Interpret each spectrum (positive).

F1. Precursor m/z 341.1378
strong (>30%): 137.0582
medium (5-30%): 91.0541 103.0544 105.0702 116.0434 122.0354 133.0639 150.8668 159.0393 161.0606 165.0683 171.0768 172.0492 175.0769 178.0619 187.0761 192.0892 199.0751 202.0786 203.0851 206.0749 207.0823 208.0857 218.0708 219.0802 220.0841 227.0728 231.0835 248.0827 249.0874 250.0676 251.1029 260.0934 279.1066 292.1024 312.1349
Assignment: Ion formula C20H21O5+; adduct and structure open. This scan alone may not settle the call. Elutes at 7.7 min.

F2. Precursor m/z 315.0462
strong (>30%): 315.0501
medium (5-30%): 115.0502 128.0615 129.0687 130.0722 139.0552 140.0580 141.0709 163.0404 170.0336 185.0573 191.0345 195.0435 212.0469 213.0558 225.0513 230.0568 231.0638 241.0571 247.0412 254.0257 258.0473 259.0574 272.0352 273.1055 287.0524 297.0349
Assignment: Ion formula probably C16H11O7+. This scan alone may not settle the call. Elutes at 7.8 min.

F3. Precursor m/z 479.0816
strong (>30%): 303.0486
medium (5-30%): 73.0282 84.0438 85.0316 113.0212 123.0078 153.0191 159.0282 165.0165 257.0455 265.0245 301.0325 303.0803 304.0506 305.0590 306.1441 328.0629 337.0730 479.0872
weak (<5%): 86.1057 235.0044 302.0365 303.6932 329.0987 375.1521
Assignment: [M+H]+ of C21H18O13; a weak lead is Quercetin-3-O-glucuronide, O=C(O)C1OC(Oc2c(-c3ccc(O)c(O)c3)oc3cc(O)cc(O)c3c2=O)C(O)C(O)C1O or something close to it. Likely class: Flavonoids. This scan alone may not settle the call. Confidence 0.62. Elutes at 7.8 min.
Fragment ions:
  m/z 73.0282 C3H5O2+
  m/z 159.0282 C6H7O5+
  m/z 257.0455 C14H9O5+
  m/z 301.0325 C15H9O7+
  m/z 303.0486 C15H11O7+
Ranked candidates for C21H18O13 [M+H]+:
  23% Quercetin-3-O-glucuronide, O=C(O)C1OC(Oc2c(-c3ccc(O)c(O)c3)oc3cc(O)cc(O)c3c2=O)C(O)C(O)C1O
  3% quercetin-3'-glucuronide, O=C(O)C1OC(Oc2cc(-c3oc4cc(O)cc(O)c4c(=O)c3O)ccc2O)C(O)C(O)C1O
  74% other

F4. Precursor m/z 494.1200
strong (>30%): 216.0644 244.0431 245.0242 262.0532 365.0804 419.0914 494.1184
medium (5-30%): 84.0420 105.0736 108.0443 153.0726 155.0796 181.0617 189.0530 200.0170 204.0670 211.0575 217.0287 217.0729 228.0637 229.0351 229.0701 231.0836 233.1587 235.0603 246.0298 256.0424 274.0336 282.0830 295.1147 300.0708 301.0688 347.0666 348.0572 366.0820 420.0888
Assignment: Ion formula probably C21H24N3O9S+. Confidence 0.55. Elutes at 7.8 min.
Fragment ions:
  m/z 105.0736 C5H13S+
  m/z 108.0443 C6H6NO+
  m/z 153.0726 C9H13S+
  m/z 181.0617 C8H9N2O3+
  m/z 200.0170 C11H6NOS+
  m/z 204.0670 C14H8N2+•
  m/z 211.0575 C14H11S+
  m/z 217.0729 C12H11NO3+•
  m/z 229.0351 C9H9O7+
  m/z 229.0701 C10H13O6+
  m/z 231.0836 C14H15OS+
  m/z 235.0603 C12H11O5+
  m/z 244.0431 C13H10NO2S+
  m/z 262.0532 C13H12NO3S+
  m/z 282.0830 C9H16NO9+
  m/z 300.0708 C12H14NO8+
  m/z 347.0666 C19H11N2O5+
  m/z 365.0804 C16H17N2O6S+
  m/z 419.0914 C19H19N2O7S+ (C2H5NO2 lost)
  m/z 420.0888 C20H20O8S+•
  m/z 494.1184 C21H24N3O9S+ precursor
Ranked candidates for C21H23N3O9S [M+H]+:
  12% CC1=C(SCC(NC(=O)CCC(N)C(=O)O)C(=O)NCC(=O)O)C(=O)c2c(O)cccc2C1=O
  88% other

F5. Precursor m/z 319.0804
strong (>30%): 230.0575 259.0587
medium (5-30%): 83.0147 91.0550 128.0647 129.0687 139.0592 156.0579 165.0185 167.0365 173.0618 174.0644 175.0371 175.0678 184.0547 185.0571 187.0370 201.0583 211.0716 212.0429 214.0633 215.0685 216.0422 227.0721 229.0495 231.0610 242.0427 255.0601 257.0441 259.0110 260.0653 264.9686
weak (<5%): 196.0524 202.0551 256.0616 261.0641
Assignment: C16H15O7+; most likely C16H14O7 as [M+H]+. No structure assigned. Confidence 0.83. Elutes at 7.9 min.
Fragment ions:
  m/z 91.0550 C7H7+
  m/z 129.0687 C10H9+
  m/z 165.0185 C8H5O4+
  m/z 214.0633 C13H10O3+•
  m/z 215.0685 C13H11O3+
  m/z 229.0495 C13H9O4+ (C3H6O3 lost)
  m/z 230.0575 C13H10O4+•
  m/z 257.0441 C14H9O5+ (C2H6O2 lost)
  m/z 259.0587 C14H11O5+ (C2H4O2 lost)

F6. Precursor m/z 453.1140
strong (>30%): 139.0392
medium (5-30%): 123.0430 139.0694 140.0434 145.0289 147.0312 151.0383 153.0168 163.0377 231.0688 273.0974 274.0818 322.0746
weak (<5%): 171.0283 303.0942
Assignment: C24H21O9+; most likely C24H20O9 as [M+H]+. No structure assigned. Likely class: Flavonoids. Confidence 0.83. Elutes at 8.7 min.
Fragment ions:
  m/z 123.0430 C7H7O2+
  m/z 139.0392 C7H7O3+
  m/z 145.0289 C9H5O2+
  m/z 151.0383 C8H7O3+
  m/z 163.0377 C9H7O3+
  m/z 171.0283 C7H7O5+
Ranked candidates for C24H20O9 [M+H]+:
  51% O=C(C=Cc1ccc(O)c(O)c1)OC1Cc2c(O)cc(O)cc2OC1c1ccc(O)c(O)c1
  3% Cinchonain-Ib, O=C1CC(c2ccc(O)c(O)c2)c2c(cc(O)c3c2OC(c2ccc(O)c(O)c2)C(O)C3)O1
  46% other

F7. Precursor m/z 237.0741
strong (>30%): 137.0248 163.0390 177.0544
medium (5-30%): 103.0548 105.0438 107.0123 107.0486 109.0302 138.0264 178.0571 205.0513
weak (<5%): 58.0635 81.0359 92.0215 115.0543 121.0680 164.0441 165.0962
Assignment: Ion formula probably C12H13O5+. This scan alone may not settle the call. Confidence 0.84. Elutes at 8.8 min.
Fragment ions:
  m/z 103.0548 C8H7+
  m/z 107.0486 C7H7O+
  m/z 115.0543 C9H7+
  m/z 163.0390 C9H7O3+ (C3H6O2 lost)
  m/z 177.0544 C10H9O3+ (C2H4O2 lost)

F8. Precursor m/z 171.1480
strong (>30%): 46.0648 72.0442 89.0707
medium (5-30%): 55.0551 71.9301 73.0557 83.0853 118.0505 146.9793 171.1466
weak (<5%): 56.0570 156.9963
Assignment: [M+H]+ of C9H18N2O, probably 3-Cyclohexyl-1,1-dimethylurea, CN(C)C(=O)NC1CCCCC1. Likely class: Organic carbonic acids and derivatives. Confidence 0.80. Elutes at 8.9 min.
Fragment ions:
  m/z 46.0648 C2H8N+
  m/z 55.0551 C4H7+
  m/z 72.0442 C3H6NO+ (C6H13N lost)
  m/z 83.0853 C6H11+ (C3H8N2O lost)
  m/z 89.0707 C3H9N2O+ (C6H10 lost)
Ranked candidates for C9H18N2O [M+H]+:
  80% 3-Cyclohexyl-1,1-dimethylurea, CN(C)C(=O)NC1CCCCC1
  20% other

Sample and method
Source: Nepenthes x ventrata
Acquired on: Bruker Daltonics maXis series
Preparation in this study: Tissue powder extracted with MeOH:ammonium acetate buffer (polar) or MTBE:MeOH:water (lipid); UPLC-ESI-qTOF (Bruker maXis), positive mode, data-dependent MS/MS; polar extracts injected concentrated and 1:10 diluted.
Sample: extract: polar (methanol buffer); method: concentrated injection, positive mode; treatment: untreated (no prey); time: 72 h; material: pitcher tissue
Data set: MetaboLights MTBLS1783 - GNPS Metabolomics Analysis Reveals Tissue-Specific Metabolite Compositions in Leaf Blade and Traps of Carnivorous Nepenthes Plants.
